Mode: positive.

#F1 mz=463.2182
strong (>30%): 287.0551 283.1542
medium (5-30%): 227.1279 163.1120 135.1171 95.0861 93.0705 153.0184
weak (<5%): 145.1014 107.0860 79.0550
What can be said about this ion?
By mass alone: 163.1120 C11H15O+, 135.1171 C10H15+, 95.0861 C7H11+, 93.0705 C7H9+. Energy setting: 27.5.

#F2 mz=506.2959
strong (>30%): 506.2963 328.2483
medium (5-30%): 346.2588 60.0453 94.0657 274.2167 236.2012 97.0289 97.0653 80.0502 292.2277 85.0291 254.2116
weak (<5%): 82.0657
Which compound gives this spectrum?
Likely formula C24H43NO10 ([M+H]+, ion C24H44NO10+). Energy setting: 27.5.
Annotated peaks: 60.0453 C2H6NO+; 80.0502 C5H6N+; 82.0657 C5H8N+; 85.0291 C4H5O2+; 94.0657 C6H8N+; 97.0289 C5H5O2+; 97.0653 C6H9O+; 236.2012 C15H26NO+; 254.2116 C15H28NO2+; 274.2167 C18H28NO+; 292.2277 C18H30NO2+; 328.2483 C18H34NO4+; 346.2588 C18H36NO5+; 506.2963 C24H44NO10+ (precursor)

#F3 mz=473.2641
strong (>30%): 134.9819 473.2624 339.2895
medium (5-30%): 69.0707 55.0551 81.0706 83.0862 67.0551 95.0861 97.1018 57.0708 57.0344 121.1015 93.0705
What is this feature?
By mass alone: 121.1015 C9H13+, 97.1018 C7H13+, 95.0861 C7H11+, 93.0705 C7H9+, 83.0862 C6H11+, 81.0706 C6H9+. Ranked ion formulas (unconfirmed): C22H43NaO7P+ (score 0.29, explains 68%). Energy setting: 27.5.

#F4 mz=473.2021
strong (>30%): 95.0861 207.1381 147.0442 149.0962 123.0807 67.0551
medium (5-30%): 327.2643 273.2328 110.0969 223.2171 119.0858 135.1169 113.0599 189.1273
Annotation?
Likely formula C22H32O11 ([M+H]+, ion C22H33O11+). Energy setting: 27.5.
Annotated peaks: 67.0551 C5H7+; 95.0861 C7H11+; 113.0599 C6H9O2+; 119.0858 C9H11+; 123.0807 C8H11O+; 135.1169 C10H15+; 147.0442 C9H7O2+; 149.0962 C10H13O+; 189.1273 C13H17O+; 207.1381 C13H19O2+

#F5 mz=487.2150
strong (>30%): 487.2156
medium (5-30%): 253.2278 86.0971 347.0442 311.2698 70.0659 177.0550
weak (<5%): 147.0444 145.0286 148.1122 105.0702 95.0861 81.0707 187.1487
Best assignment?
By mass alone: 148.1122 C10H14N+, 105.0702 C8H9+, 95.0861 C7H11+, 86.0971 C5H12N+. Possible markers: 86.0971 (leucine or isoleucine immonium). Energy setting: 27.5.

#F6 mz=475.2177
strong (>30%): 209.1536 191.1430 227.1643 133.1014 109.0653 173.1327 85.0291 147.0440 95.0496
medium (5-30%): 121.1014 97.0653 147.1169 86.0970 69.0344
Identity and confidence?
By mass alone: 173.1327 C13H17+, 147.1169 C11H15+, 133.1014 C10H13+, 121.1014 C9H13+, 109.0653 C7H9O+, 97.0653 C6H9O+, 95.0496 C6H7O+, 86.0970 C5H12N+, 85.0291 C4H5O2+. Possible markers: 86.0970 (leucine or isoleucine immonium). Energy setting: 27.5.

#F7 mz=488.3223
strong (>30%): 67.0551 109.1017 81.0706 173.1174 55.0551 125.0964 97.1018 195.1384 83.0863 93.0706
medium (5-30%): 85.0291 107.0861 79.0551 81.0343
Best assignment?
Likely formula C25H42O8 ([M+NH4]+, ion C25H46NO8+). Energy setting: 27.5.
Annotated peaks: 55.0551 C4H7+; 67.0551 C5H7+; 79.0551 C6H7+; 81.0343 C5H5O+; 81.0706 C6H9+; 83.0863 C6H11+; 85.0291 C4H5O2+; 93.0706 C7H9+; 97.1018 C7H13+; 107.0861 C8H11+; 109.1017 C8H13+; 125.0964 C8H13O+; 173.1174 C9H17O3+; 195.1384 C12H19O2+

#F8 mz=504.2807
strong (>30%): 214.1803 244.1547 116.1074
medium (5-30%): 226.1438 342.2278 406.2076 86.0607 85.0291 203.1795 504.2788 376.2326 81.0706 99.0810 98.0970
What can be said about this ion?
Best ion formula, uncertain: C24H42NO10+. Energy setting: 27.5.
Annotated peaks: 81.0706 C6H9+; 85.0291 C4H5O2+; 86.0607 C4H8NO+; 98.0970 C6H12N+; 99.0810 C6H11O+; 116.1074 C6H14NO+; 203.1795 C15H23+; 214.1803 C12H24NO2+; 226.1438 C12H20NO3+; 244.1547 C12H22NO4+; 342.2278 C18H32NO5+; 406.2076 C18H32NO9+ loss of C6H10O; 504.2788 C24H42NO10+ (precursor)

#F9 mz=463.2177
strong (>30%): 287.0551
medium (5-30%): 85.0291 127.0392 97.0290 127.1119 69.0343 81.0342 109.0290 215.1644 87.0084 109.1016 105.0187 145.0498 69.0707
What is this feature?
Best ion formula, uncertain: C21H35O11+. Some main peaks are unassigned, so the spectrum may be mixed. Energy setting: 27.5.

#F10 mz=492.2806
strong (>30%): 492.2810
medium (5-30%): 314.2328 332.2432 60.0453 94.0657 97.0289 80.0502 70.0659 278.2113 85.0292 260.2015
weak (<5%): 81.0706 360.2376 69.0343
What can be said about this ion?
By mass alone: 97.0289 C5H5O2+, 94.0657 C6H8N+, 81.0706 C6H9+, 80.0502 C5H6N+. Energy setting: 27.5.

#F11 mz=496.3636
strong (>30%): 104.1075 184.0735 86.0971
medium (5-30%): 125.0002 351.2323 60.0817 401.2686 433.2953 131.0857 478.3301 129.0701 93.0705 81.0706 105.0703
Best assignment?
By mass alone: 131.0857 C10H11+, 129.0701 C10H9+, 105.0703 C8H9+, 104.1075 C5H14NO+, 93.0705 C7H9+, 86.0971 C5H12N+, 81.0706 C6H9+. Possible markers: 104.1075 (choline). Energy setting: 27.5.

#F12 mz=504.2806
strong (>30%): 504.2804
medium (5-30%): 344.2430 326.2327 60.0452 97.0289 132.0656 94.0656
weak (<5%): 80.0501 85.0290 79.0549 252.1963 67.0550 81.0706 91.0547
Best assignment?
Best ion formula, uncertain: C24H42NO10+. Energy setting: 27.5.
Annotated peaks: 60.0452 C2H6NO+; 67.0550 C5H7+; 79.0549 C6H7+; 80.0501 C5H6N+; 81.0706 C6H9+; 85.0290 C4H5O2+; 91.0547 C7H7+; 94.0656 C6H8N+; 97.0289 C5H5O2+; 132.0656 C5H10NO3+; 252.1963 C15H26NO2+; 326.2327 C18H32NO4+; 504.2804 C24H42NO10+ (precursor)
Candidates for C24H41NO10 [M+H]+, with the chance of each: Mycalamide A, C=C1CC(OC)(C(O)C(=O)NC2OCOC3C2OC(CC(O)CO)C(C)(C)C3OC)OC(C)C1C (20%); CC12CC3CC(C)(C1)CC(NC1OC(CO)C(OC4OC(CO)C(O)C(O)C4O)C(O)C1O)(C3)C2 (4%); other (76%)

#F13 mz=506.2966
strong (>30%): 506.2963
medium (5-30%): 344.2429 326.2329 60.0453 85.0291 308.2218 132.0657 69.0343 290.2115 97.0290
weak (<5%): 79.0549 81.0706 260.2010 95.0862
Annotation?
Likely formula C24H43NO10 ([M+H]+, ion C24H44NO10+). Class: Fatty Acyls. Energy setting: 27.5.
Annotated peaks: 60.0453 C2H6NO+; 69.0343 C4H5O+; 79.0549 C6H7+; 81.0706 C6H9+; 85.0291 C4H5O2+; 95.0862 C7H11+; 97.0290 C5H5O2+; 132.0657 C5H10NO3+; 260.2010 C17H26NO+; 326.2329 C18H32NO4+; 506.2963 C24H44NO10+ (precursor)

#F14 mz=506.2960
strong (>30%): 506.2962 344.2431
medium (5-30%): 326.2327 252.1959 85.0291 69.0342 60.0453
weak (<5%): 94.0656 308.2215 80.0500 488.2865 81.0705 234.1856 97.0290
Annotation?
Likely formula C24H43NO10 ([M+H]+, ion C24H44NO10+). Class: Fatty Acyls. Energy setting: 27.5.
Annotated peaks: 60.0453 C2H6NO+; 69.0342 C4H5O+; 80.0500 C5H6N+; 81.0705 C6H9+; 85.0291 C4H5O2+; 94.0656 C6H8N+; 97.0290 C5H5O2+; 234.1856 C15H24NO+; 252.1959 C15H26NO2+; 326.2327 C18H32NO4+; 488.2865 C24H42NO9+ loss of H2O; 506.2962 C24H44NO10+ (precursor)

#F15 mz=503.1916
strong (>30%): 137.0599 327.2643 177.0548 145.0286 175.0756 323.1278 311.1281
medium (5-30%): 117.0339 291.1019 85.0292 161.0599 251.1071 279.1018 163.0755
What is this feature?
Tentatively Dehydrodiconiferyl alcohol 4-O-beta-D-glucopyranoside, COc1cc(C2Oc3c(OC)cc(C=CCO)cc3C2CO)ccc1OC1OC(CO)C(O)C(O)C1O or a related isomer (C26H32O11, [M+H-H2O]+). Energy setting: 27.5.
Annotated peaks: 85.0292 C4H5O2+; 117.0339 C8H5O+; 137.0599 C8H9O2+; 145.0286 C9H5O2+; 161.0599 C10H9O2+; 163.0755 C10H11O2+; 175.0756 C11H11O2+; 177.0548 C10H9O3+; 251.1071 C17H15O2+; 279.1018 C18H15O3+; 291.1019 C19H15O3+; 311.1281 C19H19O4+; 323.1278 C20H19O4+

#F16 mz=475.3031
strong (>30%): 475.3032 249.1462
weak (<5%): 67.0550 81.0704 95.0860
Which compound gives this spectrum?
Best ion formula, uncertain: C26H44NaO6+. Energy setting: 27.5.
Annotated peaks: 67.0550 C5H7+; 81.0704 C6H9+; 95.0860 C7H11+; 249.1462 C13H22NaO3+; 475.3032 C26H44NaO6+ (precursor)

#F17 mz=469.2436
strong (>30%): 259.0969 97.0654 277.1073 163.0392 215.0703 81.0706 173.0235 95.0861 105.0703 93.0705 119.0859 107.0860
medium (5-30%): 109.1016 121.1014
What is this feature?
Ranked ion formulas (unconfirmed): C24H37O9+ (score 0.91, explains 76%). The first would be C24H36O9 as [M+H]+. Assuming C24H37O9+: assigned ions: 277.1073 C15H17O5+, 215.0703 C13H11O3+, 163.0392 C9H7O3+, 121.1014 C9H13+, 119.0859 C9H11+, 109.1016 C8H13+, 107.0860 C8H11+, 105.0703 C8H9+, 97.0654 C6H9O+, 95.0861 C7H11+, 93.0705 C7H9+, 81.0706 C6H9+. Energy setting: 27.5.

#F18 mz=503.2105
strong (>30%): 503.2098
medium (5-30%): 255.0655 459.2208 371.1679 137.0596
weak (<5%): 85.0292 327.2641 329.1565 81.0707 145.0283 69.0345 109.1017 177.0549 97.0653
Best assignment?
By mass alone: 109.1017 C8H13+, 97.0653 C6H9O+. Energy setting: 27.5.

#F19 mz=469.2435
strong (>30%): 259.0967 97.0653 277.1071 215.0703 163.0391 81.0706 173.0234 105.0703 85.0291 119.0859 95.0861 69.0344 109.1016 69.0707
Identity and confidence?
Ranked ion formulas (unconfirmed): C24H37O9+ (score 0.90, explains 79%). The first would be C24H36O9 as [M+H]+. Assuming C24H37O9+: main product ions: 277.1071 C15H17O5+, 215.0703 C13H11O3+, 163.0391 C9H7O3+, 119.0859 C9H11+, 109.1016 C8H13+, 105.0703 C8H9+, 97.0653 C6H9O+, 95.0861 C7H11+, 85.0291 C4H5O2+, 81.0706 C6H9+, 69.0707 C5H9+, 69.0344 C4H5O+. Energy setting: 27.5.

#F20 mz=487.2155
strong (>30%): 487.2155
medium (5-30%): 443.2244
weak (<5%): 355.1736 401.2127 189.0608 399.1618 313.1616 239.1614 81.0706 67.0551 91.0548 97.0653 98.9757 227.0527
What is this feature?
Likely formula C21H36O11 ([M+Na]+, ion C21H36NaO11+). Energy setting: 27.5.

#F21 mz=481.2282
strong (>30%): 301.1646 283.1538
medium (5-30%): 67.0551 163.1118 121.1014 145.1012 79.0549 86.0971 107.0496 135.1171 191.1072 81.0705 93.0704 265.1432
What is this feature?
Mass differences fit C6H12O6 to 301.1646. By mass alone: 163.1118 C11H15O+, 145.1012 C11H13+, 135.1171 C10H15+, 121.1014 C9H13+, 107.0496 C7H7O+, 93.0704 C7H9+, 86.0971 C5H12N+, 81.0705 C6H9+, 79.0549 C6H7+. Possible markers: 86.0971 (leucine or isoleucine immonium). Energy setting: 27.5.

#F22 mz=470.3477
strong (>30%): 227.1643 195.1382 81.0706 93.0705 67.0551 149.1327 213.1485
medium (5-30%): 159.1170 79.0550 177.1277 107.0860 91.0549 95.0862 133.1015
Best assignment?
Best ion formula, uncertain: C26H48NO6+. Energy setting: 27.5.
Annotated peaks: 67.0551 C5H7+; 79.0550 C6H7+; 81.0706 C6H9+; 91.0549 C7H7+; 93.0705 C7H9+; 95.0862 C7H11+; 107.0860 C8H11+; 133.1015 C10H13+; 149.1327 C11H17+; 159.1170 C12H15+; 177.1277 C12H17O+; 195.1382 C12H19O2+; 213.1485 C12H21O3+; 227.1643 C13H23O3+

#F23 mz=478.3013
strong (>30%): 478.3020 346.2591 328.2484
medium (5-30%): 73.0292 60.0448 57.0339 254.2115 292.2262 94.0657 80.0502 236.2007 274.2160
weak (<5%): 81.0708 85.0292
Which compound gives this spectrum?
Likely formula C23H43NO9 ([M+H]+, ion C23H44NO9+). Energy setting: 27.5.
Annotated peaks: 57.0339 C3H5O+; 60.0448 C2H6NO+; 73.0292 C3H5O2+; 80.0502 C5H6N+; 81.0708 C6H9+; 85.0292 C4H5O2+; 94.0657 C6H8N+; 236.2007 C15H26NO+; 254.2115 C15H28NO2+; 328.2484 C18H34NO4+; 346.2591 C18H36NO5+; 478.3020 C23H44NO9+ (precursor)
Candidates for C23H43NO9 [M+H]+, with the chance of each: O=C(CCCCO)CCCCCCCCC1NC(CO)C(OC2OCC(O)C(O)C2O)C1O (in silico) (5%); O=C(CCCO)CCCCCCCCCC1NC(CO)C(OC2OCC(O)C(O)C2O)C1O (in silico) (3%); O=C(CCCCO)CCCCCCCCC1NC(CO)C(O)C1OC1OCC(O)C(O)C1O (in silico) (3%); other (89%)

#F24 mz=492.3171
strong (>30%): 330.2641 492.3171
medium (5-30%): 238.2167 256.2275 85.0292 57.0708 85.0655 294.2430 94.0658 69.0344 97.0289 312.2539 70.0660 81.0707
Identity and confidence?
Likely formula C24H45NO9 ([M+H]+, ion C24H46NO9+). Energy setting: 27.5.
Annotated peaks: 57.0708 C4H9+; 69.0344 C4H5O+; 70.0660 C4H8N+; 81.0707 C6H9+; 85.0292 C4H5O2+; 85.0655 C5H9O+; 94.0658 C6H8N+; 97.0289 C5H5O2+; 238.2167 C15H28NO+; 256.2275 C15H30NO2+; 294.2430 C18H32NO2+; 312.2539 C18H34NO3+; 330.2641 C18H36NO4+; 492.3171 C24H46NO9+ (precursor)

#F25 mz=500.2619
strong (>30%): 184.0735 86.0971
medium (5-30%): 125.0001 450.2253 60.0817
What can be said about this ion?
Ranked ion formulas (unconfirmed): C21H43NO10P+ (score 0.55, explains 80%); C26H39NNaO7+ (score 0.38, explains 80%). Assuming C21H43NO10P+: peaks explained: 450.2253 C20H37NO8P+, 184.0735 C5H15NO4P+, 125.0001 C2H6O4P+. Energy setting: 27.5.

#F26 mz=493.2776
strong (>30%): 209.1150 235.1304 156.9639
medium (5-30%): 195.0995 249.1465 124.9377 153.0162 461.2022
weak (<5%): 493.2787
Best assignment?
Best ion formula, uncertain: C25H42NaO8+. Energy setting: 27.5.
Annotated peaks: 153.0162 C5H6NaO4+; 195.0995 C9H16NaO3+; 209.1150 C10H18NaO3+; 235.1304 C12H20NaO3+; 249.1465 C13H22NaO3+; 493.2787 C25H42NaO8+ (precursor)

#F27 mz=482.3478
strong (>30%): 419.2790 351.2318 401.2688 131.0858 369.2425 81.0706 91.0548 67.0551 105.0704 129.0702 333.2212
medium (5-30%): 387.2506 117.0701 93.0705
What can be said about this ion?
Likely formula C27H44O6 ([M+NH4]+, ion C27H48NO6+). Energy setting: 27.5.
Annotated peaks: 67.0551 C5H7+; 81.0706 C6H9+; 91.0548 C7H7+; 93.0705 C7H9+; 105.0704 C8H9+; 117.0701 C9H9+; 129.0702 C10H9+; 131.0858 C10H11+; 369.2425 C24H33O3+; 401.2688 C25H37O4+ loss of C2H11NO2

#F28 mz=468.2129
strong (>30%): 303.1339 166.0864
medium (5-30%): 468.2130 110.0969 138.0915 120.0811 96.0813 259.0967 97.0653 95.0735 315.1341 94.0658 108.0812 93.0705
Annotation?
Likely formula C25H29N3O6 ([M+H]+, ion C25H30N3O6+). Energy setting: 27.5.
Annotated peaks: 93.0705 C7H9+; 94.0658 C6H8N+; 96.0813 C6H10N+; 97.0653 C6H9O+; 108.0812 C7H10N+; 110.0969 C7H12N+; 120.0811 C8H10N+; 138.0915 C8H12NO+; 166.0864 C9H12NO2+; 259.0967 C15H15O4+; 315.1341 C17H19N2O4+; 468.2130 C25H30N3O6+ (precursor)

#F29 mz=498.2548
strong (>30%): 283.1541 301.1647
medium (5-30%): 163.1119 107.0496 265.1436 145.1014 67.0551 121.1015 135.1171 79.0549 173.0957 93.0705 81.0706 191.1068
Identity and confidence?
Likely formula C21H36O12 ([M+NH4]+, ion C21H40NO12+). Energy setting: 27.5.
Annotated peaks: 67.0551 C5H7+; 79.0549 C6H7+; 81.0706 C6H9+; 93.0705 C7H9+; 107.0496 C7H7O+; 121.1015 C9H13+; 135.1171 C10H15+; 145.1014 C11H13+; 163.1119 C11H15O+; 173.0957 C12H13O+; 191.1068 C12H15O2+; 265.1436 C15H21O4+; 301.1647 C15H25O6+

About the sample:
Source given for the study: Broussonetia papyrifera
Instrument: Q Exactive
Project: Reference metabolome of Broussonetia papyrifera, several tissues, redundant spectra removed
